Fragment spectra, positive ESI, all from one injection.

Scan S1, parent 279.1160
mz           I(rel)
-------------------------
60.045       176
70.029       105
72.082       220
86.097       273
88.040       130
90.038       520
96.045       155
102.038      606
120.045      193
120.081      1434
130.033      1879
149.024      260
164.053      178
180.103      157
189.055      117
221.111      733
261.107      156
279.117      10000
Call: Tentatively H-Met-Phe-OH, CSCCC(N)C(=O)NC(Cc1ccccc1)C(=O)O or a related isomer (C14H20N2O3S, [M+H-H2O]+). Another ion of the same compound would help confirm this. RT = 141 s.
Peak formulas, by exact mass: 60.045 C2H6NO+; 70.029 C3H4NO+; 72.082 C4H10N+; 86.097 C5H12N+; 88.040 C3H6NO2+; 90.038 C3H8NS+; 96.045 C5H6NO+; 102.038 C4H8NS+; 120.045 C7H6NO+; 120.081 C8H10N+; 130.033 C5H8NOS+; 164.053 C9H10NS+; 180.103 C10H14NO2+ loss of C4H5NS; 221.111 C12H17N2S+ loss of C2H2O2; 261.107 C14H17N2OS+ loss of H2O; 279.117 C14H19N2O2S+ (precursor)

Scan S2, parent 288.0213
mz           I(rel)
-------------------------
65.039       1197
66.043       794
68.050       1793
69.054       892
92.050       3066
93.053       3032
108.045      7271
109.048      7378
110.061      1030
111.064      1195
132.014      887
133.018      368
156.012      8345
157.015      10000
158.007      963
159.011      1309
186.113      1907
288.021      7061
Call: Composition C10H11ClN3O3S+; not identified further. RT = 143 s.
Peak formulas, by exact mass: 65.039 C5H5+; 68.050 C4H6N+; 92.050 C6H6N+; 108.045 C6H6NO+; 110.061 C6H8NO+; 156.012 C6H6NO2S+; 159.011 C4H5N3O2S+•; 288.021 C10H11ClN3O3S+ (precursor)

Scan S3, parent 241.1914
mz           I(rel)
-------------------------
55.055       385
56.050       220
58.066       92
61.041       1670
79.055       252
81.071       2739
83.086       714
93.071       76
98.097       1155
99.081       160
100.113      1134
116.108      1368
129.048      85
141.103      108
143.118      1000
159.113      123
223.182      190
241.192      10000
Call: Tentatively 1-cyclohexyl-3-(4-hydroxycyclohexyl)urea, O=C(NC1CCCCC1)NC1CCC(O)CC1 (C13H24N2O2, [M+H]+). Class: Organooxygen compounds. RT = 147 s.
Peak formulas, by exact mass: 55.055 C4H7+; 56.050 C3H6N+; 79.055 C6H7+; 81.071 C6H9+; 83.086 C6H11+; 98.097 C6H12N+; 99.081 C6H11O+; 100.113 C6H14N+; 116.108 C6H14NO+; 143.118 C7H15N2O+ loss of C6H10O; 159.113 C7H15N2O2+ loss of C6H10; 223.182 C13H23N2O+ loss of H2O; 241.192 C13H25N2O2+ (precursor)
Structure candidates for C13H24N2O2 [M+H]+, most likely first: 1-cyclohexyl-3-(4-hydroxycyclohexyl)urea, O=C(NC1CCCCC1)NC1CCC(O)CC1: 0.64; something else: 0.36

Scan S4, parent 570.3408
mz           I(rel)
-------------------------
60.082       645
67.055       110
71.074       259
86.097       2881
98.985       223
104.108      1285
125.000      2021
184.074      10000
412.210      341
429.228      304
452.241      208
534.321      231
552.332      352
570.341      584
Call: A weak lead: LPC 18:1;O3, C26H52NO10P, [M+H]+. A better scan would help confirm this. RT = 147 s.
Peak formulas, by exact mass: 60.082 C3H10N+; 86.097 C5H12N+; 104.108 C5H14NO+; 125.000 C2H6O4P+; 184.074 C5H15NO4P+; 570.341 C26H53NO10P+ (precursor)

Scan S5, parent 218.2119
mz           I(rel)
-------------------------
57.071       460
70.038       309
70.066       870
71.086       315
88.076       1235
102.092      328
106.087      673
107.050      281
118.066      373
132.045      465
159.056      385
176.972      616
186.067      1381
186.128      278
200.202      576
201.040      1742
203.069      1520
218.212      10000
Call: Composition C12H28NO2+; not identified further. RT = 147 s

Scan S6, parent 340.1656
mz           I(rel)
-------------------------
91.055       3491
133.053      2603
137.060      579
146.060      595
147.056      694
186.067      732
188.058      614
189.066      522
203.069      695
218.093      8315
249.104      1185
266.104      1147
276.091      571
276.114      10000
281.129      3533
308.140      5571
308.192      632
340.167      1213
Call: Ion formula probably C19H22N3O3+. RT = 148 s.
Peak formulas, by exact mass: 91.055 C7H7+; 133.053 C8H7NO+•; 137.060 C8H9O2+; 146.060 C9H8NO+; 147.056 C8H7N2O+; 186.067 C10H8N3O+; 189.066 C10H9N2O2+; 218.093 C11H12N3O2+; 249.104 C16H13N2O+ loss of C3H9NO2; 276.114 C17H14N3O+ loss of C2H8O2; 281.129 C17H17N2O2+ loss of C2H5NO; 308.140 C18H18N3O2+ loss of CH4O; 340.167 C19H22N3O3+ (precursor)

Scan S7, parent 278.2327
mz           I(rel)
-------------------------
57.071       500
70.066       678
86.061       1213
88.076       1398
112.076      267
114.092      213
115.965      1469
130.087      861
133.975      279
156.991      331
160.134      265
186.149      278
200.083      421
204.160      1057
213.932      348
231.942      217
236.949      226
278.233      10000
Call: Ion C14H32NO4+, likely [M+H]+ of C14H31NO4; structure open. RT = 148 s.
Peak formulas, by exact mass: 57.071 C4H9+; 70.066 C4H8N+; 86.061 C4H8NO+; 88.076 C4H10NO+; 112.076 C6H10NO+; 114.092 C6H12NO+; 130.087 C6H12NO2+; 160.134 C8H18NO2+; 204.160 C10H22NO3+ loss of C4H10O; 278.233 C14H32NO4+ (precursor)
Structure candidates for C14H31NO4 [M+H]+, most likely first: 1-butoxy-3-[(3-butoxy-2-hydroxypropyl)amino]propan-2-ol, CCCCOCC(O)CNCC(O)COCCCC: 0.35; CCCCOCC(O)CNCC(O)COCC(C)C (in silico): 0.04; something else: 0.61

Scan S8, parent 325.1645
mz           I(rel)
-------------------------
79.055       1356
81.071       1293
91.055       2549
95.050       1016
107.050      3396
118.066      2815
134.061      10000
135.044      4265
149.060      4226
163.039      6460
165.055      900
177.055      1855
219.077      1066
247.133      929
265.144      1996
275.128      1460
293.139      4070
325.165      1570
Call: Ion formula probably C17H25O6+. RT = 148 s.
Peak formulas, by exact mass: 79.055 C6H7+; 81.071 C6H9+; 91.055 C7H7+; 95.050 C6H7O+; 107.050 C7H7O+; 135.044 C8H7O2+; 149.060 C9H9O2+; 163.039 C9H7O3+; 165.055 C9H9O3+; 177.055 C10H9O3+; 275.128 C16H19O4+ loss of CH6O2; 293.139 C16H21O5+ loss of CH4O; 325.165 C17H25O6+ (precursor)

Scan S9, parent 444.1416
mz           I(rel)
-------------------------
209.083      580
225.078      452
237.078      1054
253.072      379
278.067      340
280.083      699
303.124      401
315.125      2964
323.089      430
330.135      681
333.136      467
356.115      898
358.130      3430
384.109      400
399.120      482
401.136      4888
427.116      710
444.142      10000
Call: Reads as metal adduct ion. RT = 148 s

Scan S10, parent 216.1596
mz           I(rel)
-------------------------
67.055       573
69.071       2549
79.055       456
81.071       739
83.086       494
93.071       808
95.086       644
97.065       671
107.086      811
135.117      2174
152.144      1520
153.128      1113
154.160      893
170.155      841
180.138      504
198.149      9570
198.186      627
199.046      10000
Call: Ion C11H22NO3+, likely [M+H]+ of C11H21NO3; structure open. RT = 149 s.
Peak formulas, by exact mass: 67.055 C5H7+; 69.071 C5H9+; 79.055 C6H7+; 81.071 C6H9+; 83.086 C6H11+; 93.071 C7H9+; 95.086 C7H11+; 97.065 C6H9O+; 107.086 C8H11+; 135.117 C10H15+ loss of CH7NO3; 152.144 C10H18N+ loss of CH2O2 + H2O; 153.128 C10H17O+ loss of CH5NO2; 154.160 C10H20N+ loss of CH2O3; 170.155 C10H20NO+ loss of CH2O2; 180.138 C11H18NO+ loss of 2 H2O; 198.149 C11H20NO2+ loss of H2O

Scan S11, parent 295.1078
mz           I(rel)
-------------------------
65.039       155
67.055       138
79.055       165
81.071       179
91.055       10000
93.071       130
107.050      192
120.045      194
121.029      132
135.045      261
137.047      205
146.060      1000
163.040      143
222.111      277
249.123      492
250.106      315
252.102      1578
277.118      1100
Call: Ion formula probably C17H15N2O3+. Another ion of the same compound would help confirm this. RT = 149 s.
Peak formulas, by exact mass: 91.055 C7H7+; 146.060 C9H8NO+; 252.102 C16H14NO2+ loss of HNCO

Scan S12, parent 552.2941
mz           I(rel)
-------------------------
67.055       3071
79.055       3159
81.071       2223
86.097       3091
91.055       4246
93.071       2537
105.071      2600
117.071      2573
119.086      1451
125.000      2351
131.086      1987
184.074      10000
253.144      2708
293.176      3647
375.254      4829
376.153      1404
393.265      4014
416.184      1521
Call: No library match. Tentative formulas, best first: C32H42NO7+ (95% of fragment height); C25H47NO10P+ (100% of fragment height). Low-mass fragments fit 131.086 C10H11+, 119.086 C9H11+, 117.071 C9H9+, 105.071 C8H9+, 93.071 C7H9+, 91.055 C7H7+, 86.097 C5H12N+, 81.071 C6H9+, 79.055 C6H7+, 67.055 C5H7+. Often a marker: 91.055 (benzyl or tropylium); isomers are possible. RT = 149 s

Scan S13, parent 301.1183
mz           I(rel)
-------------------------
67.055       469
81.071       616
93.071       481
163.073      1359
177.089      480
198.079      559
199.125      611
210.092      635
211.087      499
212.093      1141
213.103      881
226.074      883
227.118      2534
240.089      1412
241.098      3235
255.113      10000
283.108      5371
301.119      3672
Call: Ion C16H17N2O4+, likely [M+H]+ of C16H16N2O4; structure open. RT = 150 s.
Peak formulas, by exact mass: 67.055 C5H7+; 81.071 C6H9+; 93.071 C7H9+; 199.125 C13H15N2+; 210.092 C14H12NO+ loss of C2H5NO3; 211.087 C13H11N2O+ loss of C3H6O3; 212.093 C10H14NO4+ loss of C6H3N; 213.103 C13H13N2O+ loss of C3H4O3; 241.098 C14H13N2O2+ loss of C2H4O2; 255.113 C15H15N2O2+ loss of CH2O2; 301.119 C16H17N2O4+ (precursor)

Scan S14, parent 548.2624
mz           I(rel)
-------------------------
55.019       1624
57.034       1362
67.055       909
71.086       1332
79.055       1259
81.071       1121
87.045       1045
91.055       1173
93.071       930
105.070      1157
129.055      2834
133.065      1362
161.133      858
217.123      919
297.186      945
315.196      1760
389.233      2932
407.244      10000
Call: Ion formula probably C25H43NO10P+. RT = 151 s.
Peak formulas, by exact mass: 55.019 C3H3O+; 57.034 C3H5O+; 67.055 C5H7+; 71.086 C5H11+; 79.055 C6H7+; 81.071 C6H9+; 87.045 C4H7O2+; 91.055 C7H7+; 93.071 C7H9+; 105.070 C8H9+; 129.055 C6H9O3+; 133.065 C9H9O+; 161.133 C12H17+; 217.123 C14H17O2+; 407.244 C23H35O6+

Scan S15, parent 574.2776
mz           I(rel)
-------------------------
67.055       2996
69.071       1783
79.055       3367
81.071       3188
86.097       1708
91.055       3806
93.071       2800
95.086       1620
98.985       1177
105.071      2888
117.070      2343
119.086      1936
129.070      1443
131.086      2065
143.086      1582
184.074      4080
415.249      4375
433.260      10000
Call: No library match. Tentative formulas, best first: C27H45NO10P+ (100% of fragment height). Losses from the precursor: C2H8NO4P to 433.260. Low-mass fragments fit 143.086 C11H11+, 131.086 C10H11+, 129.070 C10H9+, 119.086 C9H11+, 117.070 C9H9+, 105.071 C8H9+, 95.086 C7H11+, 93.071 C7H9+, 91.055 C7H7+, 86.097 C5H12N+, 81.071 C6H9+, 79.055 C6H7+, 69.071 C5H9+, 67.055 C5H7+. Often a marker: 91.055 (benzyl or tropylium); isomers are possible. RT = 152 s

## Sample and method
Sample origin: Mus musculus
MS platform: Q Exactive Plus
Sample: method: C8 reverse phase, positive polarity, ddMS2, Q Exactive Plus; extract: methanol-water then dichloromethane-methanol; treatment: uninfected control; material: lung tissue; health: healthy; latitude and longitude as deposited: 35.19 N, 97.44 W
Data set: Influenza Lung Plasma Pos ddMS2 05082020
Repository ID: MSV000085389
